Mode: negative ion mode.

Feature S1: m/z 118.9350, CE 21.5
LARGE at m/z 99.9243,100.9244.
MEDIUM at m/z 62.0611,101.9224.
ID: Likely inorganic or metal-containing ion. A better scan would help confirm this. (p = 0.78) The spectrum may be mixed. Retention 5.7 min.

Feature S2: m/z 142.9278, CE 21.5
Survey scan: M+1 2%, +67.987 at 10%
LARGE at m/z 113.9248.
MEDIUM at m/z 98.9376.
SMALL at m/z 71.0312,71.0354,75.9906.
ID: Likely inorganic or metal-containing ion. A better scan would help confirm this. (p = 0.78). Retention 5.7 min.

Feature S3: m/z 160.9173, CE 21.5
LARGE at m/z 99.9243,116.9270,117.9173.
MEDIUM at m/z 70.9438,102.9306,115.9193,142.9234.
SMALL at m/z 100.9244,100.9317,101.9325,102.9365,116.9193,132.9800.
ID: Likely inorganic or metal-containing ion. (p = 0.80) The spectrum may be mixed. Retention 5.7 min.

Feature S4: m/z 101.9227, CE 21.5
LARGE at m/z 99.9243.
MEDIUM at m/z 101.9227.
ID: Likely inorganic or metal-containing ion. (p = 0.65) The spectrum may be mixed. Retention 5.7 min.

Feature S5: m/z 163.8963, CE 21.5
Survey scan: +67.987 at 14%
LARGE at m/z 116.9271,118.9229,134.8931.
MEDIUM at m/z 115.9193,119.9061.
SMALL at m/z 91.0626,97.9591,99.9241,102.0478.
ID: Likely inorganic or metal-containing ion. (p = 0.80). Retention 5.7 min.

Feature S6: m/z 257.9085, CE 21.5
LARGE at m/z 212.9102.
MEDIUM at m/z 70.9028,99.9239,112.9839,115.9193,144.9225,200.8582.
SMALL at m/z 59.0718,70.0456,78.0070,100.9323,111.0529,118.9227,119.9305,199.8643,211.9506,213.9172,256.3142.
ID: Likely inorganic or metal-containing ion. (p = 0.80). Retention 5.7 min.

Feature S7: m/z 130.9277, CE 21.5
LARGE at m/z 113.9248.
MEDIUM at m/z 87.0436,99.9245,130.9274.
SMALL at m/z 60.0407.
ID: Likely inorganic or metal-containing ion. (p = 0.80). Retention 5.7 min.

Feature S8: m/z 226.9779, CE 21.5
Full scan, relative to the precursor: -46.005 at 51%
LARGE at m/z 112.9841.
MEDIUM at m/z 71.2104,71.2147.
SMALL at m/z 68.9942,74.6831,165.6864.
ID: Likely inorganic or metal-containing ion. A better scan would help confirm this. (p = 0.78). Retention 5.8 min.

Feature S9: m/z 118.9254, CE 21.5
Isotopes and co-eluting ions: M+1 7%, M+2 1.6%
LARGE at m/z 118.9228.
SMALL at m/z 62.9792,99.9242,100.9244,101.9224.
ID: Likely inorganic or metal-containing ion. (p = 0.80). Retention 5.8 min.

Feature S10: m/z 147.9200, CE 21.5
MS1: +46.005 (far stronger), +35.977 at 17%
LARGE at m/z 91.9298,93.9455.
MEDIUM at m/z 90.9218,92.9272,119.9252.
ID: Likely inorganic or metal-containing ion. (p = 0.80). Retention 5.8 min.

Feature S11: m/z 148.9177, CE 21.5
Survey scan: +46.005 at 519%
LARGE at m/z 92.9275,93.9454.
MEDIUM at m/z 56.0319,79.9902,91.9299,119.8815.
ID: Likely inorganic or metal-containing ion. A better scan would help confirm this. (p = 0.78). Retention 5.8 min.

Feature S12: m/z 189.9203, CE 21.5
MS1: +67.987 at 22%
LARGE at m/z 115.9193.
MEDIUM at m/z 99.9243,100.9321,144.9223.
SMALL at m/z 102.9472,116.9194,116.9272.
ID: Likely inorganic or metal-containing ion. (p = 0.80). Retention 5.8 min.

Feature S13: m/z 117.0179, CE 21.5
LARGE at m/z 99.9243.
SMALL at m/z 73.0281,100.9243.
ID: Likely inorganic or metal-containing ion. (p = 0.80) The spectrum may be mixed. Retention 5.8 min.

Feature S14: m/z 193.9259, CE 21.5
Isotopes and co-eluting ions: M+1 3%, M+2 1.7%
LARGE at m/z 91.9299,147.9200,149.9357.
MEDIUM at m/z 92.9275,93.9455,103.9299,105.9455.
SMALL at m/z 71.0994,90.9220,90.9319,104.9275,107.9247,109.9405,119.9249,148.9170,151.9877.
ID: Likely inorganic or metal-containing ion. (p = 0.80). Retention 5.8 min.

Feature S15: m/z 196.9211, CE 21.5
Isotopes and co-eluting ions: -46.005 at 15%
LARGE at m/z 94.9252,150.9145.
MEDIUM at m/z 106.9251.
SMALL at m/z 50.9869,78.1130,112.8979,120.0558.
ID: Likely inorganic or metal-containing ion. A better scan would help confirm this. (p = 0.78). Retention 5.8 min.

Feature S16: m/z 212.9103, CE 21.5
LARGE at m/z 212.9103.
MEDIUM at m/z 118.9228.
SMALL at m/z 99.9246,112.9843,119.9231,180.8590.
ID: Likely inorganic or metal-containing ion. (p = 0.80). Retention 5.8 min.

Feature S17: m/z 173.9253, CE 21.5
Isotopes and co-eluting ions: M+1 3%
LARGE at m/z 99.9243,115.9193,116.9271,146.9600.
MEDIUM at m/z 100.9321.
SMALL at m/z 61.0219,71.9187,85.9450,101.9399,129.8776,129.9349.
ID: Likely inorganic or metal-containing ion. (p = 0.80). Retention 5.8 min.

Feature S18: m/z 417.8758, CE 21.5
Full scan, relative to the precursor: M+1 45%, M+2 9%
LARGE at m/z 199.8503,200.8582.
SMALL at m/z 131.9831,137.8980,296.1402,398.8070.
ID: Likely inorganic or metal-containing ion. A better scan would help confirm this. (p = 0.78). Retention 5.8 min.

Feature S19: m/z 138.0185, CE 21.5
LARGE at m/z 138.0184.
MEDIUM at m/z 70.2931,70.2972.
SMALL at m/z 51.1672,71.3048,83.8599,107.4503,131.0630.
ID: Likely inorganic or metal-containing ion. A better scan would help confirm this. (p = 0.77). Retention 5.9 min.

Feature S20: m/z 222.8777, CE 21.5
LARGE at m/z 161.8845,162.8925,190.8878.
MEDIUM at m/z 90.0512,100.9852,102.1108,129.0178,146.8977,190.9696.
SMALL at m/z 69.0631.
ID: Likely inorganic or metal-containing ion. (p = 0.80). Retention 5.9 min.

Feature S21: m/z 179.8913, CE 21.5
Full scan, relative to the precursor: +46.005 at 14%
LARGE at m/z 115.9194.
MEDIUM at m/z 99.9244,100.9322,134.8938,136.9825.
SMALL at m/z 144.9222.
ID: Likely inorganic or metal-containing ion. (p = 0.80). Retention 5.9 min.

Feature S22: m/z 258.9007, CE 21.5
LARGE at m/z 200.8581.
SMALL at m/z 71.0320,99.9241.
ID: Likely inorganic or metal-containing ion. A better scan would help confirm this. (p = 0.78). Retention 5.9 min.

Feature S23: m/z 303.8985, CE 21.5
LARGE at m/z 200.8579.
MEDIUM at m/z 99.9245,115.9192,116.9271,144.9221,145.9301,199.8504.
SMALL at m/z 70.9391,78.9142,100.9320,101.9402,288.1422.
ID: Likely inorganic or metal-containing ion. (p = 0.80). Retention 5.9 min.

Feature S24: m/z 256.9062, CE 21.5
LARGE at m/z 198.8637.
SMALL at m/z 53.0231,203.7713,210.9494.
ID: Likely inorganic or metal-containing ion. (p = 0.65). Retention 5.9 min.

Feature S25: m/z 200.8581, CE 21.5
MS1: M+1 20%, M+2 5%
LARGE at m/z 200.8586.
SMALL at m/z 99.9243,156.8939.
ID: Likely inorganic or metal-containing ion. A better scan would help confirm this. (p = 0.78). Retention 5.9 min.

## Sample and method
Sample origin: Solanum lycopersicum
Acquired on: Thermo Q Exactive Plus Orbitrap
Strain: Moneymaker
Treatment: control (no waterlogging)
Method: C30 reversed phase, negative mode
Material: roots
Extract: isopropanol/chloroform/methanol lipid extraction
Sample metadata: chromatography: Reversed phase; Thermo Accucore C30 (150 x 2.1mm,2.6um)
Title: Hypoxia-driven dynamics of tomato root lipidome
